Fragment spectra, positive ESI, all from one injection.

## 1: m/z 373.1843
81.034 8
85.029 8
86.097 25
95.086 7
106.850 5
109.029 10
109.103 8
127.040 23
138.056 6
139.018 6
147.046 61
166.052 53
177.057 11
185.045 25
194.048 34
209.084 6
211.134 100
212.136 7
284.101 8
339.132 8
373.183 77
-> Low-mass fragments fit 138.056 C7H8NO2+, 109.029 C6H5O2+, 95.086 C7H11+, 86.097 C5H12N+, 85.029 C4H5O2+, 81.034 C5H5O+. Commonly read as 86.097 (leucine or isoleucine immonium), though other structures fit. Retention time: 3.2 min.

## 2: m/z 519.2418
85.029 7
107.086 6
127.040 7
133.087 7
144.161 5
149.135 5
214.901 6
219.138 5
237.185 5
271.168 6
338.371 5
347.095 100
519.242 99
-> Best ion formula, uncertain: C22H40NaO12+. Estimated probability 0.89. Retention time: 3.5 min.
Annotated peaks: 85.029 C4H5O2+ | 107.086 C8H11+ | 133.087 C6H13O3+ | 219.138 C14H19O2+ | 237.185 C15H25O2+ | 347.095 C12H20NaO10+ | 519.242 C22H40NaO12+ (precursor)
Possible structures for C22H40O12 [M+Na]+ (probability): CCCCCCCCCC(=O)OC1(C2(CO)OC(CO)C(O)C2O)OC(CO)C(O)C(O)C1O (16%) | CCCCCCCCCC(=O)OC1OC(COC2OC(CO)C(O)C(O)C2O)C(O)C(O)C1O (14%) | CCCCCCCCCC(=O)OC1C(O)C(CO)OC(OC2OC(CO)C(O)C(O)C2O)C1O (10%) | CCCCCCCCCC(=O)OCC1OC(OC2C(CO)OC(O)C(O)C2O)C(O)C(O)C1O (9%) | CCCCCCCCCC(=O)OC1OC(CO)C(O)C(OC2OC(CO)C(O)C(O)C2O)C1O (in silico) (3%) | not listed (48%)

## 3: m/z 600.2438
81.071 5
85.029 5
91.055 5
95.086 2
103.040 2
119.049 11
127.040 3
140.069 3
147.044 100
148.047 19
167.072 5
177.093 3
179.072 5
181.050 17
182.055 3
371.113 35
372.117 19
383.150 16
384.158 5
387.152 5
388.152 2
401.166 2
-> Best ion formula, uncertain: C31H38NO11+. Another ion of the same compound would help confirm this. Estimated probability 0.67. Retention time: 3.6 min.
Annotated peaks: 81.071 C6H9+ | 85.029 C4H5O2+ | 91.055 C7H7+ | 119.049 C8H7O+ | 147.044 C9H7O2+ | 181.050 C9H9O4+ | 371.113 C20H19O7+ | 383.150 C22H23O6+

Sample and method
Organism or sample type: Zea mays with Bacillus subtilis
MS platform: Q-Exactive
Preparation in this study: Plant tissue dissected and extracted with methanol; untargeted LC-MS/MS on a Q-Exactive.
Treatment: Bacillus subtilis inoculation
Material: corn plant tissue
Extract: methanol
Title: Corn-Bacillus Interaction V
